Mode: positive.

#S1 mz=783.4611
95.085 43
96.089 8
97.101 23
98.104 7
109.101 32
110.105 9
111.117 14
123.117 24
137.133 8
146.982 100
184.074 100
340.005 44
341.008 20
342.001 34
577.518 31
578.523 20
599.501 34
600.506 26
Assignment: Small ions: 123.117 C9H15+, 111.117 C8H15+, 109.101 C8H13+, 97.101 C7H13+, 95.085 C7H11+. No formula scored well. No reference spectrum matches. Observed at 65.9 min.

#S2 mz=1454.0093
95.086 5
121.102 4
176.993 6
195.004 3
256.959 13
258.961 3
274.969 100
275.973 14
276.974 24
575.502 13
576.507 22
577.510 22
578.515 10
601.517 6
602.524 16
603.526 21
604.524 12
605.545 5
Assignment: Best ion formula, uncertain: C81H147O17P2+. Another ion of the same compound would help confirm this. Observed at 66.0 min.

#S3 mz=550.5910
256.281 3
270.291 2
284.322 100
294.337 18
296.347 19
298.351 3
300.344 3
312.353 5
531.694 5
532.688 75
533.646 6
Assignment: The ion is C37H76NO+. This scan alone may not settle the call. Observed at 66.1 min.

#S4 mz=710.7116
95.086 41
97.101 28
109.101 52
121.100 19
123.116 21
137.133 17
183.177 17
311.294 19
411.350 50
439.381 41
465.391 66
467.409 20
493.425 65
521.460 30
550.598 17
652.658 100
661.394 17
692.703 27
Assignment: Losses from the precursor: H2O to 692.703. Small ions: 137.133 C10H17+, 109.101 C8H13+, 97.101 C7H13+, 95.086 C7H11+. No formula scored well. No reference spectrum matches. Observed at 66.2 min.

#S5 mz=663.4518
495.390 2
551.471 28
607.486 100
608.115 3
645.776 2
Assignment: The ion is C42H64O4P+. This scan alone may not settle the call. Some main peaks are unassigned, so the spectrum may be mixed. Observed at 66.3 min.

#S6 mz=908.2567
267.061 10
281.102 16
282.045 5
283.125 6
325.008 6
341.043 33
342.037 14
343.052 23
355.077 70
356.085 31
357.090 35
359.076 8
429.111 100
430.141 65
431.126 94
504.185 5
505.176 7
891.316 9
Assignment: Likely siloxane background ion. This scan alone may not settle the call. (p = 0.93). Observed at 66.4 min.

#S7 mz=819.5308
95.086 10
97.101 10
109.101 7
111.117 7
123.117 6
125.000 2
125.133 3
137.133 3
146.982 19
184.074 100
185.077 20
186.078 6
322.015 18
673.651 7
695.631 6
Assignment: Small ions: 123.117 C9H15+, 111.117 C8H15+, 109.101 C8H13+, 97.101 C7H13+, 95.086 C7H11+. No formula scored well. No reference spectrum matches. Observed at 66.7 min.

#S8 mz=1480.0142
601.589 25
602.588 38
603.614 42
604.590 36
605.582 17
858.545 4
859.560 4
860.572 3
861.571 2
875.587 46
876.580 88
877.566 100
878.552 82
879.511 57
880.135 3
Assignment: Best ion formula, uncertain: C81H148NaO17P2+. What was isolated is the M+2 isotope of that ion. Observed at 66.8 min.

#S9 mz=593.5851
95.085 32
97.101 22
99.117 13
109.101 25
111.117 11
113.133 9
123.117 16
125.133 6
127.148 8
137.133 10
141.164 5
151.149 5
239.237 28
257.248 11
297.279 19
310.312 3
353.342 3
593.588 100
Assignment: Best ion formula, uncertain: C39H77O3+. This scan alone may not settle the call. (p = 0.70). Observed at 66.8 min.

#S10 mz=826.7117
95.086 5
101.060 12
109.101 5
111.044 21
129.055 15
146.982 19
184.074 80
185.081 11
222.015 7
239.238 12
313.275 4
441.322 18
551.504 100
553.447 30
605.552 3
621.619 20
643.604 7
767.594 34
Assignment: Small ions: 129.055 C6H9O3+, 111.044 C6H7O2+, 109.101 C8H13+, 101.060 C5H9O2+, 95.086 C7H11+. No formula scored well. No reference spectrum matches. Observed at 66.9 min.

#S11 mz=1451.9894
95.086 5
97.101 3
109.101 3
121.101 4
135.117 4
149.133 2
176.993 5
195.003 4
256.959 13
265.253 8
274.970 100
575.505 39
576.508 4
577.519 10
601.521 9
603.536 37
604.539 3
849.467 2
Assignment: Likely formula C79H146O17P2 ([M+Na]+, ion C79H146NaO17P2+). Class: Glycerophospholipids. (p = 0.78). Observed at 67.0 min.

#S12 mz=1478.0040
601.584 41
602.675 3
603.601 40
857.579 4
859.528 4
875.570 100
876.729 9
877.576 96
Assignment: Best ion formula, uncertain: C81H148NaO17P2+. This scan alone may not settle the call. Some main peaks are unassigned, so the spectrum may be mixed. Observed at 67.1 min.

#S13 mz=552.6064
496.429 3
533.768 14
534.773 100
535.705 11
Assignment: Best ion formula, uncertain: C37H78NO+. Observed at 67.2 min.

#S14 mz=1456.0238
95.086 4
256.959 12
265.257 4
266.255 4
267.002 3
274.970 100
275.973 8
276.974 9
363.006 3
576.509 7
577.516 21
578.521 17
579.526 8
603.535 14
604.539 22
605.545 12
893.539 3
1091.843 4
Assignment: Best ion formula, uncertain: C81H149O17P2+. Another ion of the same compound would help confirm this. Observed at 67.2 min.

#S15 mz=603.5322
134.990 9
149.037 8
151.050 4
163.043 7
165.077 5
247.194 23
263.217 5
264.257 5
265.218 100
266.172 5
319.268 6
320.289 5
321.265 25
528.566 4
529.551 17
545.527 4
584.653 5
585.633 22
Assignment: Likely formula C39H72O5 ([M+H-H2O]+, ion C39H71O4+). Class: Glycerolipids. This scan alone may not settle the call. (p = 0.90). Observed at 67.2 min.

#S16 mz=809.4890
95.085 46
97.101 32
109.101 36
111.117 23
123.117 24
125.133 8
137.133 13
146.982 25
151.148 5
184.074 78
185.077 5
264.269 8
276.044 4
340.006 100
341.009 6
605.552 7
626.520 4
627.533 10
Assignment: Small ions: 123.117 C9H15+, 111.117 C8H15+, 109.101 C8H13+, 97.101 C7H13+, 95.085 C7H11+. No formula scored well. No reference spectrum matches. Observed at 67.3 min.

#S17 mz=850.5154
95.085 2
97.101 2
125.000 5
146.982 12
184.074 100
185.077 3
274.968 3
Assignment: Assigned ions: 184.074 C5H15NO4P+, 125.000 C2H6O4P+. Best ion formula, uncertain: C46H77NO11P+. (p = 0.82). Observed at 67.4 min.

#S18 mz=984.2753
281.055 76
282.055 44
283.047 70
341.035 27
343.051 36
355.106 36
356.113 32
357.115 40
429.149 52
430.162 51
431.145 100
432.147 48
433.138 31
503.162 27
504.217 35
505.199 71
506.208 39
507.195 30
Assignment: Likely siloxane background ion. This scan alone may not settle the call. (p = 0.93). Observed at 67.5 min.

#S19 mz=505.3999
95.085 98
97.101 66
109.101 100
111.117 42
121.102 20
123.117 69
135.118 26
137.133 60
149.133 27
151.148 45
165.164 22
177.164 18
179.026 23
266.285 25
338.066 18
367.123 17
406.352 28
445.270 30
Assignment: Best ion formula, uncertain: C30H53N2O4+. This scan alone may not settle the call. (p = 0.76). Observed at 68.0 min.

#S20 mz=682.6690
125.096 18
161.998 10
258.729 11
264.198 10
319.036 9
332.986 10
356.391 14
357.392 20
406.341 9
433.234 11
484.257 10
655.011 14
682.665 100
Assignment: Best ion formula, uncertain: C43H88NO4+. This scan alone may not settle the call. Observed at 68.1 min.

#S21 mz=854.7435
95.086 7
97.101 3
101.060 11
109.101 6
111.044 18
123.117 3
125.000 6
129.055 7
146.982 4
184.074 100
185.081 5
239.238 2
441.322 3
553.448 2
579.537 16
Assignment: Small ions: 129.055 C6H9O3+, 111.044 C6H7O2+, 109.101 C8H13+, 101.060 C5H9O2+, 95.086 C7H11+. No formula scored well. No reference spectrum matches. Observed at 68.1 min.

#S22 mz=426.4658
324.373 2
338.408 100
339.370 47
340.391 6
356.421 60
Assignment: The ion is C28H60NO+. This scan alone may not settle the call. Some main peaks are unassigned, so the spectrum may be mixed. Observed at 68.2 min.

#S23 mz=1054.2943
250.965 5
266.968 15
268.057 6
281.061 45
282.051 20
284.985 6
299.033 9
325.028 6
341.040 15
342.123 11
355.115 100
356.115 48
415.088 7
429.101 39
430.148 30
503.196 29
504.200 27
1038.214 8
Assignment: Likely siloxane background ion. This scan alone may not settle the call. (p = 0.93). Observed at 68.2 min.

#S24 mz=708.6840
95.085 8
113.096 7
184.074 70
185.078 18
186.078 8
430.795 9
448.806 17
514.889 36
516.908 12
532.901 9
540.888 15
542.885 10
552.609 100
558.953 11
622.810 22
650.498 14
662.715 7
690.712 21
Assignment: Small ions: 113.096 C7H13O+, 95.085 C7H11+. No formula scored well. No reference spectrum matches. Observed at 68.4 min.

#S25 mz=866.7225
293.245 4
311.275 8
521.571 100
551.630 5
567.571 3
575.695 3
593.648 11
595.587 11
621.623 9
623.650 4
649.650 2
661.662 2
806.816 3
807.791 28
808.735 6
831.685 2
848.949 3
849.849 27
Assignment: Best ion formula, uncertain: C55H96NO6+. Observed at 68.5 min.

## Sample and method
Species: Homo sapiens
Instrument: LTQ Orbitrap Velos
This injection: treatment: MERS-CoV delta4b mutant infection; material: Calu-3 2B4 cells; time: 0 hours; method: lipidomics, positive mode
Study: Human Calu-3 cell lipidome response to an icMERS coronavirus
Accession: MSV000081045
